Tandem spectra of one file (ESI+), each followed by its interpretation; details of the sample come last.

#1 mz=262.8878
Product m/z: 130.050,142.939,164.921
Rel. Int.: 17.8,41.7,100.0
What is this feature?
Likely inorganic or metal-containing ion. This scan alone may not settle the call. Confidence 0.78. Eluted at 0.4 min.

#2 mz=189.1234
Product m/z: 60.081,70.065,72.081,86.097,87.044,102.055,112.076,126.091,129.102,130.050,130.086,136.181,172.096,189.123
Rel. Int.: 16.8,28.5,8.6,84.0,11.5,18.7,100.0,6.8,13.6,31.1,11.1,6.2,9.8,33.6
assignment: C3H10N+,C4H8N+,C4H10N+,C5H12N+,C4H7O2+,C4H8NO2+,C6H10NO+,C7H12NO+,C6H13N2O+,C5H8NO3+,C6H12NO2+,-,C8H14NO3+,C8H17N2O3+ precursor
Identity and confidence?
Ion C8H17N2O3+, likely [M+H]+ of C8H16N2O3; structure open. Class: Carboxylic acids and derivatives. Confidence 0.89. Eluted at 0.5 min.

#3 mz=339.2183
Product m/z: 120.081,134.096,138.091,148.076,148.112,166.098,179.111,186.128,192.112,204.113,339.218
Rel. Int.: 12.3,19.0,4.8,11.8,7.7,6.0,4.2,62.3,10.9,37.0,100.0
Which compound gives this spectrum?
Tentative formulas, best first: C20H27N4O+ (80% of fragment height). Top candidate: [M+H]+ of C20H26N4O. Under C20H27N4O+: fragment formulas: 204.113 C11H14N3O+, 186.128 C13H16N+, 166.098 C8H12N3O+, 148.112 C10H14N+, 148.076 C9H10NO+, 138.091 C8H12NO+, 134.096 C9H12N+, 120.081 C8H10N+. Eluted at 2.8 min.

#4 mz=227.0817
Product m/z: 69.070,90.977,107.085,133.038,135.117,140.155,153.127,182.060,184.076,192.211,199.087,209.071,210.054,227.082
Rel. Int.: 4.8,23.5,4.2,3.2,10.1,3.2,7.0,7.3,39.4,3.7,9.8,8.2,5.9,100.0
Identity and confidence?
Losses from the precursor: H2O to 209.071, CO to 199.087, HNCO to 184.076, CH3NO to 182.060. Fragments with one fitting formula: 135.117 C10H15+, 107.085 C8H11+, 69.070 C5H9+. Eluted at 3.8 min.

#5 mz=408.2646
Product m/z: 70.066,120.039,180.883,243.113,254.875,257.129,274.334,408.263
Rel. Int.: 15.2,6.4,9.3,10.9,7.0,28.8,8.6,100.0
assignment: C4H8N+,-,-,C14H15N2O2+,-,C15H17N2O2+,-,C25H34N3O2+ precursor
What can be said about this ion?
Best ion formula, uncertain: C25H34N3O2+. Confidence 0.66. Eluted at 4.0 min.

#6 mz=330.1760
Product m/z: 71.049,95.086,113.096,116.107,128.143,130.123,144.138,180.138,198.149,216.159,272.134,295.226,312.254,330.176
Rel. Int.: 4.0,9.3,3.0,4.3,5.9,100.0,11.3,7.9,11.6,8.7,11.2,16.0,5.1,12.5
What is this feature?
Tentative formulas, best first: C12H28NO9+ (83% of fragment height). Under C12H28NO9+: peaks explained: 272.134 C9H22NO8+, 216.159 C11H22NO3+, 198.149 C11H20NO2+, 180.138 C11H18NO+, 95.086 C7H11+, 71.049 C4H7O+. Eluted at 4.1 min.

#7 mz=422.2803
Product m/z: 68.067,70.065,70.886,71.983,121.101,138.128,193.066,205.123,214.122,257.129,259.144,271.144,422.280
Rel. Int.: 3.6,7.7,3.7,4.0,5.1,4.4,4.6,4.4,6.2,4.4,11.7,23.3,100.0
assignment: -,C4H8N+,-,-,C9H13+,C9H16N+,-,C13H17O2+,-,C15H17N2O2+,C15H19N2O2+,C16H19N2O2+,C26H36N3O2+ precursor
What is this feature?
Ion C26H36N3O2+, likely [M+H]+ of C26H35N3O2; structure open. Confidence 0.76. Eluted at 4.5 min.

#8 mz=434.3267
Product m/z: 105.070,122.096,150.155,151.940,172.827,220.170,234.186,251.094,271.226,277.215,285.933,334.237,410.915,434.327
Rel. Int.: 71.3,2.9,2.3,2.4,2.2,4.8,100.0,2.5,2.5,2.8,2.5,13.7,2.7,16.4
assignment: C8H9+,-,-,-,-,C14H22NO+,C15H24NO+,-,-,-,-,-,-,C26H44NO4+ precursor
Annotation?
Composition C26H44NO4+; not identified further. This scan alone may not settle the call. Confidence 0.90. Eluted at 5.1 min.

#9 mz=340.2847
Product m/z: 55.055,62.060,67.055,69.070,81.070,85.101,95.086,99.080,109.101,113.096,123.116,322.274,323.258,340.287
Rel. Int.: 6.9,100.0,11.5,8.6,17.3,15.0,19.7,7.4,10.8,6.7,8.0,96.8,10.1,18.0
assignment: C4H7+,C2H8NO+,C5H7+,C5H9+,C6H9+,C6H13+,C7H11+,C6H11O+,C8H13+,C7H13O+,C9H15+,C20H36NO2+,C20H35O3+,C20H38NO3+ precursor
Best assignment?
Ion C20H38NO3+, likely [M+H]+ of C20H37NO3; structure open. Confidence 0.88. Eluted at 6.0 min.

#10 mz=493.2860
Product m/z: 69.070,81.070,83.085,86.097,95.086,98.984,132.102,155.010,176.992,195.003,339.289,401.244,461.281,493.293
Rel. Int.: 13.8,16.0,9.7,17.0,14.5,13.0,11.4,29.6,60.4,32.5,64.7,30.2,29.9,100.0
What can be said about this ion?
Fragments with one fitting formula: 132.102 C6H14NO2+, 95.086 C7H11+, 86.097 C5H12N+, 83.085 C6H11+, 81.070 C6H9+, 69.070 C5H9+. Eluted at 6.5 min.

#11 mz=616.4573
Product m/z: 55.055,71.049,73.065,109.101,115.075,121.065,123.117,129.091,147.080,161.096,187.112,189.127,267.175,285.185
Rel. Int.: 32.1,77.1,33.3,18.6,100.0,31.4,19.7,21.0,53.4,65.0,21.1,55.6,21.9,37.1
assignment: C4H7+,C4H7O+,C4H9O+,C8H13+,C6H11O2+,C8H9O+,C9H15+,C7H13O2+,C10H11O+,C11H13O+,C13H15O+,C13H17O+,C19H23O+,C19H25O2+
What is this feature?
Ion C37H62NO6+, likely [M+NH4]+ of C37H58O6; structure open. Confidence 0.78. Eluted at 7.4 min.

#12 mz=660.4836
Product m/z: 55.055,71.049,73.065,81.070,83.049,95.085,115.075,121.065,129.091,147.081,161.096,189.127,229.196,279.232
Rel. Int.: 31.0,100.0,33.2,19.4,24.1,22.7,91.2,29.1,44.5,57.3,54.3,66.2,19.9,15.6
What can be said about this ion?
Tentative formulas, best first: C39H66NO7+ (92% of fragment height). Under C39H66NO7+: main product ions: 279.232 C18H31O2+, 229.196 C17H25+, 189.127 C13H17O+, 161.096 C11H13O+, 147.081 C10H11O+, 129.091 C7H13O2+, 121.065 C8H9O+, 115.075 C6H11O2+, 95.085 C7H11+, 83.049 C5H7O+, 81.070 C6H9+, 73.065 C4H9O+, 71.049 C4H7O+, 55.055 C4H7+. Eluted at 7.6 min.

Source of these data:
Source given for the study: environmental samples
Instrument: Q Exactive
Sample: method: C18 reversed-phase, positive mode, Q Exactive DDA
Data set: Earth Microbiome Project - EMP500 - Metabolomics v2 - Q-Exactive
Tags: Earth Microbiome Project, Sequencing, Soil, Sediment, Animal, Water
